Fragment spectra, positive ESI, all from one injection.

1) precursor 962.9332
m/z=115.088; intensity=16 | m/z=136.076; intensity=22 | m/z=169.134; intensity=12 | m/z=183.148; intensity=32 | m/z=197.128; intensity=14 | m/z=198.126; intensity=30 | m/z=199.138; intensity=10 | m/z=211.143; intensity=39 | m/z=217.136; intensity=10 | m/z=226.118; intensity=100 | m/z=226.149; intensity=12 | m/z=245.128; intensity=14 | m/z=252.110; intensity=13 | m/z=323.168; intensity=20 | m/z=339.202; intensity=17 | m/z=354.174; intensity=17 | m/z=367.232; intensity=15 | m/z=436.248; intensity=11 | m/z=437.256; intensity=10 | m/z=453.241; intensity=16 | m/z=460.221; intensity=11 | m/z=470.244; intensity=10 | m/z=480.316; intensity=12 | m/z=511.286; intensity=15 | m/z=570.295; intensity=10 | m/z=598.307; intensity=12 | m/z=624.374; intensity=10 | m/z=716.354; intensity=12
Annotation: By mass alone: 169.134 C9H17N2O+, 136.076 C8H10NO+. Commonly read as 136.076 (tyrosine immonium), though other structures fit. RT = 298 s

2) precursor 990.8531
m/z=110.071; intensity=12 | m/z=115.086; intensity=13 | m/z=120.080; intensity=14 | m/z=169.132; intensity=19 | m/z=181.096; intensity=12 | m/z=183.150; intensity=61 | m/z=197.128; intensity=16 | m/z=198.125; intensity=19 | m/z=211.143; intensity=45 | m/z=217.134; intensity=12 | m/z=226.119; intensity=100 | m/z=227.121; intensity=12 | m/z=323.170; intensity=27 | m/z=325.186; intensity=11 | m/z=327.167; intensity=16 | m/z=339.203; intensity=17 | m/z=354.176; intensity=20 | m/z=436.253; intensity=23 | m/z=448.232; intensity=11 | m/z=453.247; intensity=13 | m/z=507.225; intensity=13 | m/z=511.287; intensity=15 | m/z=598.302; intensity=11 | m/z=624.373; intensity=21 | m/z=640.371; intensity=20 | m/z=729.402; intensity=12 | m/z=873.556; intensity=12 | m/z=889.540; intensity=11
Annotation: By mass alone: 120.080 C8H10N+, 115.086 C5H11N2O+, 110.071 C5H8N3+. RT = 300 s

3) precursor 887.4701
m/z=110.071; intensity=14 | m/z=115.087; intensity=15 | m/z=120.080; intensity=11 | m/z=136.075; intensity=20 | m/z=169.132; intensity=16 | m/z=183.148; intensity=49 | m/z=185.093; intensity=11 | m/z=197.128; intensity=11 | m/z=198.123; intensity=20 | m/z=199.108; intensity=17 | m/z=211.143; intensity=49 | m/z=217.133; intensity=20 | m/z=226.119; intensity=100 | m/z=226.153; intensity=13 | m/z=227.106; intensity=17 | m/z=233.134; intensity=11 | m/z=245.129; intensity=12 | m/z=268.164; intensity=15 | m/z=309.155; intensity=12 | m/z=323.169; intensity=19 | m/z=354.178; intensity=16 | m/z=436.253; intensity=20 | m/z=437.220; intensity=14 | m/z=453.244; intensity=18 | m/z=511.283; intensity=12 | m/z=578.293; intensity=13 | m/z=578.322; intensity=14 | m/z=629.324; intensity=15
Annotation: By mass alone: 120.080 C8H10N+, 115.087 C5H11N2O+, 110.071 C5H8N3+. RT = 303 s

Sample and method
Organism: Homo sapiens
Mass spectrometer: maXis
Material: breast milk
Clinical group: healthy
Extract: methanol-water (4:1)
Method: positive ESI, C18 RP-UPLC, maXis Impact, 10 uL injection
